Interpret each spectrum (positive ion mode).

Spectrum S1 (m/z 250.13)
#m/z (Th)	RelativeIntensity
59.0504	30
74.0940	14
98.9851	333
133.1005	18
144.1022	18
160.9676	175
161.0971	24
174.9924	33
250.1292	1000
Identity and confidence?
Reads as inorganic or metal-containing ion. Retention time: 12.4 min.

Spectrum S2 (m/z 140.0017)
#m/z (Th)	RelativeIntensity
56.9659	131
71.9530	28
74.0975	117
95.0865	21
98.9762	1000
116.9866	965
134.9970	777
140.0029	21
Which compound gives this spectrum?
Reads as inorganic or metal-containing ion. Retention time: 12.5 min.

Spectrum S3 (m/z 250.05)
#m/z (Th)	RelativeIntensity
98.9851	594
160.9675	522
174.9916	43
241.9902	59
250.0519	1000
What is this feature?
Reads as inorganic or metal-containing ion. Retention time: 12.5 min.

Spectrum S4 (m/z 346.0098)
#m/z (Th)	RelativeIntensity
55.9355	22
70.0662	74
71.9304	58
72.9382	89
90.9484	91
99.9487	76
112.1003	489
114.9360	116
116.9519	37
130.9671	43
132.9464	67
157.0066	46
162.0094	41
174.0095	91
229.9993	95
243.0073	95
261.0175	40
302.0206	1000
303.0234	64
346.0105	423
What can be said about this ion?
Reads as iron adduct ion (FeC10H14N2O8+). Retention time: 12.5 min.

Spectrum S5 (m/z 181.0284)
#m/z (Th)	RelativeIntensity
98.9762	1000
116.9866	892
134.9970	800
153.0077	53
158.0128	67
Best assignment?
Reads as calcium adduct ion (CaC6H9N2O2+). Retention time: 12.5 min.

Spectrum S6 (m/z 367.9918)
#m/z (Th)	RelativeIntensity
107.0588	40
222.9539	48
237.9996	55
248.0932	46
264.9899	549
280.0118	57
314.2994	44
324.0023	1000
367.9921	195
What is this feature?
Reads as iron adduct ion (FeC9H14NO11+). Retention time: 12.5 min.

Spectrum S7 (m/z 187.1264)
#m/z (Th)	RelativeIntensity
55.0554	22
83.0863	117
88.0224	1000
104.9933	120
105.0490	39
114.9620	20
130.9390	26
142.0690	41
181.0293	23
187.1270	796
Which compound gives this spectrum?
By mass alone: 83.0863 C6H11+. Formula: undetermined. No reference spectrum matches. Retention time: 12.6 min.

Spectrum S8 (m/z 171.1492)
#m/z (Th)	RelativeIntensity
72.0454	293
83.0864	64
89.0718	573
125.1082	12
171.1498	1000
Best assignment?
By mass alone: 89.0718 C3H9N2O+, 83.0864 C6H11+. Formula: undetermined. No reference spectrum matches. Retention time: 12.6 min.

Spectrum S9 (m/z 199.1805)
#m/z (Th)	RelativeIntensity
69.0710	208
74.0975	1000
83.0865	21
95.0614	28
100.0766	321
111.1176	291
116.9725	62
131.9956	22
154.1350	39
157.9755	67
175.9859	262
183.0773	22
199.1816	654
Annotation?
By mass alone: 111.1176 C8H15+, 100.0766 C5H10NO+. Formula: undetermined. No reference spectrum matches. Retention time: 12.6 min.

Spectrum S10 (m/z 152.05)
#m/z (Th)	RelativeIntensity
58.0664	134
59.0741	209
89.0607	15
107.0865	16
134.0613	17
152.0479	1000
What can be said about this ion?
By mass alone: 89.0607 C4H9O2+. Formula: undetermined. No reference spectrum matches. Retention time: 12.6 min.

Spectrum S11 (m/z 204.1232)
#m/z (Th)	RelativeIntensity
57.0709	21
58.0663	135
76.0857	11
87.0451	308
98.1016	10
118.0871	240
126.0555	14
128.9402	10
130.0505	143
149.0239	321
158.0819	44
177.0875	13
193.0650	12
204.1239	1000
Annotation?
By mass alone: 158.0819 C7H12NO3+, 130.0505 C5H8NO3+, 118.0871 C5H12NO2+, 87.0451 C4H7O2+. Formula: undetermined. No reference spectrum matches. Retention time: 12.6 min.

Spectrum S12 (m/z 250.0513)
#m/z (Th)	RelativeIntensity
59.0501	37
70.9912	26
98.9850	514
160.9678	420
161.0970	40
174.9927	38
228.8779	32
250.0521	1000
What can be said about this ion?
Reads as inorganic or metal-containing ion. Retention time: 12.7 min.

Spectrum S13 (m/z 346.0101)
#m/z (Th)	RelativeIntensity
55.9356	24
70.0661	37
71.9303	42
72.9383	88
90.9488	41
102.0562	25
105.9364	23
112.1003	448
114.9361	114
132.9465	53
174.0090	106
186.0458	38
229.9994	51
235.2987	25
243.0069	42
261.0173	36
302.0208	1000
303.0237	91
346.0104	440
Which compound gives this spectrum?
Reads as iron adduct ion (FeC10H14N2O8+). Retention time: 12.7 min.

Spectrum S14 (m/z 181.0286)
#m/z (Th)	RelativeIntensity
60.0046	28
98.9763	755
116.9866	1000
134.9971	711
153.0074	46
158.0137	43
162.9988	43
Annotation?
Reads as calcium adduct ion (CaC6H9N2O2+). Retention time: 12.7 min.

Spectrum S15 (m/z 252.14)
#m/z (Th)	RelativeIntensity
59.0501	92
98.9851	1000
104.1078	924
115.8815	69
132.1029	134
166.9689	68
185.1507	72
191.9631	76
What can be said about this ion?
By mass alone: 132.1029 C6H14NO2+, 104.1078 C5H14NO+. Formula: undetermined. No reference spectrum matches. Retention time: 12.7 min.

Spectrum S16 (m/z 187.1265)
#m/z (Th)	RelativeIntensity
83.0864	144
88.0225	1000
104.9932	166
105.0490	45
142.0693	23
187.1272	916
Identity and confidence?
By mass alone: 83.0864 C6H11+. Formula: undetermined. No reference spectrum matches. Retention time: 12.7 min.

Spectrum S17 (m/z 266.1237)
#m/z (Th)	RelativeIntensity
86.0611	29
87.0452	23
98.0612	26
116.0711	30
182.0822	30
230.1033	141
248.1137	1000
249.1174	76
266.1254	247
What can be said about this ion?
Formula: undetermined. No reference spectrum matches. Retention time: 12.8 min.

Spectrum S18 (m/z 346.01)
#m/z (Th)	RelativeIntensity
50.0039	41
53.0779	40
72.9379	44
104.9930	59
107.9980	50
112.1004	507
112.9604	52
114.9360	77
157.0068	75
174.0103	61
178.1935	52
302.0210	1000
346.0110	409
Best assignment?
Reads as iron adduct ion (FeC10H14N2O8+). Retention time: 12.8 min.

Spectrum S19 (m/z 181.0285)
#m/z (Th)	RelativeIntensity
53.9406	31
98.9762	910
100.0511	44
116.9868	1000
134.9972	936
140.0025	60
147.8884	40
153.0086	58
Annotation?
Reads as calcium adduct ion (CaC6H9N2O2+). Retention time: 12.9 min.

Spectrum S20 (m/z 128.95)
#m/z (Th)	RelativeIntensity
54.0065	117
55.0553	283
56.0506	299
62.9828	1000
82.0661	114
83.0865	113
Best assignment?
Formula: undetermined. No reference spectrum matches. Retention time: 12.9 min.

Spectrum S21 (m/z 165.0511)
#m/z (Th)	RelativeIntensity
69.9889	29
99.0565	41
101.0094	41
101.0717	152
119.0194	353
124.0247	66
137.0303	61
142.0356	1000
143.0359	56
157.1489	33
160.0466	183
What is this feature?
Reads as magnesium adduct ion (MgC6H9N2O2+). Retention time: 12.9 min.

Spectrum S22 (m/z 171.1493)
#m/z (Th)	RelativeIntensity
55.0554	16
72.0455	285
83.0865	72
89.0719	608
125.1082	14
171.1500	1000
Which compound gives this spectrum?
By mass alone: 89.0719 C3H9N2O+, 83.0865 C6H11+. Formula: undetermined. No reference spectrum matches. Retention time: 12.9 min.

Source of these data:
Source: Pseudomonas_sp
MS platform: Q Exactive
Preparation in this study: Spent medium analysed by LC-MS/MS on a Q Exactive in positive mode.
Strain: URHB0015
Treatment: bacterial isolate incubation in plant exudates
Material: spent medium
Method: Q Exactive, positive mode, LC-MS/MS
Title: Avena isolates exudates uptake
Repository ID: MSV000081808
